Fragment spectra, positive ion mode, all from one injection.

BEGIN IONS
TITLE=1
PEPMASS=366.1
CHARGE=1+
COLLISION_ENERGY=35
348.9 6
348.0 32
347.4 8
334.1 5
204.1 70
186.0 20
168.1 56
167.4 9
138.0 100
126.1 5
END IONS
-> Tentative composition C14H24NO10+. This spectrum alone may not be enough to confirm it. RT = 23.7 min

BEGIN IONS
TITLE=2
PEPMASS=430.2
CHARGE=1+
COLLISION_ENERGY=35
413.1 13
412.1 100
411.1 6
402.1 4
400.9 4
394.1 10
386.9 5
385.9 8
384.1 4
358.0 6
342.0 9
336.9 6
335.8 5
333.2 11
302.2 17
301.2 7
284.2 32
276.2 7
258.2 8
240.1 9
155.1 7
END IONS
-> Tentative composition C18H32N5O7+. This spectrum alone may not be enough to confirm it. RT = 28.6 min

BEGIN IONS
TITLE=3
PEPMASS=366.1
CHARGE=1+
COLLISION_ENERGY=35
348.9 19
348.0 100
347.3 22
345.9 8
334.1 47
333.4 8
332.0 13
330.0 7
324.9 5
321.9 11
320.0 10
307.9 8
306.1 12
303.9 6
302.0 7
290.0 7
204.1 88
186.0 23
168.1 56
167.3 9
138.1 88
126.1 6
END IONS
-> Tentative composition C14H24NO10+. This spectrum alone may not be enough to confirm it. RT = 25.1 min

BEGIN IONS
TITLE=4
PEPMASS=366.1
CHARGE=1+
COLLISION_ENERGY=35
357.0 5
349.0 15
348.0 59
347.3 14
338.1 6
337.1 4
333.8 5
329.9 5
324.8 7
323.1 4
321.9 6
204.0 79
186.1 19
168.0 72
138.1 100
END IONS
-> Tentative composition C14H24NO10+. This spectrum alone may not be enough to confirm it. RT = 22.4 min

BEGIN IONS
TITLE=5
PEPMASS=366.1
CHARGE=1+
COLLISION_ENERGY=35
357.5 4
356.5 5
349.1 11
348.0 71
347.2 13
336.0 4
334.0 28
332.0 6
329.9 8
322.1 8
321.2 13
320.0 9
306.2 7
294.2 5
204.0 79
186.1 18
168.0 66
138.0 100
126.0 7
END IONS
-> Tentative composition C14H24NO10+. This spectrum alone may not be enough to confirm it. RT = 25.5 min

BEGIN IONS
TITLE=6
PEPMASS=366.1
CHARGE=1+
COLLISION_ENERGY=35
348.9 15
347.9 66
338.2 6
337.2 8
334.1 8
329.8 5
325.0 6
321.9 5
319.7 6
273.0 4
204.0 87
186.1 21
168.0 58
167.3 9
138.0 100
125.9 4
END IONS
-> Tentative composition C14H24NO10+. This spectrum alone may not be enough to confirm it. RT = 22.5 min

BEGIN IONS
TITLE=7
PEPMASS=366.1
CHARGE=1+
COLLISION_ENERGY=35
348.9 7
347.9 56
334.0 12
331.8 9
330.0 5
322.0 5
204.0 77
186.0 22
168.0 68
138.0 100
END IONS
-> Tentative composition C14H24NO10+. This spectrum alone may not be enough to confirm it. RT = 23.8 min

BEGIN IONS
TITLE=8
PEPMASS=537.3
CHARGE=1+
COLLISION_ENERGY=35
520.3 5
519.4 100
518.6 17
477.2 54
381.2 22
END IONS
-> Tentative composition C33H46O4P+. This spectrum alone may not be enough to confirm it. RT = 21.5 min

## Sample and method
Organism or sample type: Homo sapiens
Acquired on: Thermo LTQ XL
Study design: In-gel proteomic characterization of pooled exercise-induced sweat to deepen coverage of the sweat protein content. Pooled sweat was separated on two SDS-PAGE gels with different loading (peptide-based vs protein-based), and gel slices were analysed.
This injection: fraction: gel slice 4; material: sweat; treatment: exercise on treadmill; method: gel loaded with 175ug_Peptide
Study: The in-gel proteomic characterization of exercise-induced sweat - (part III)
Repository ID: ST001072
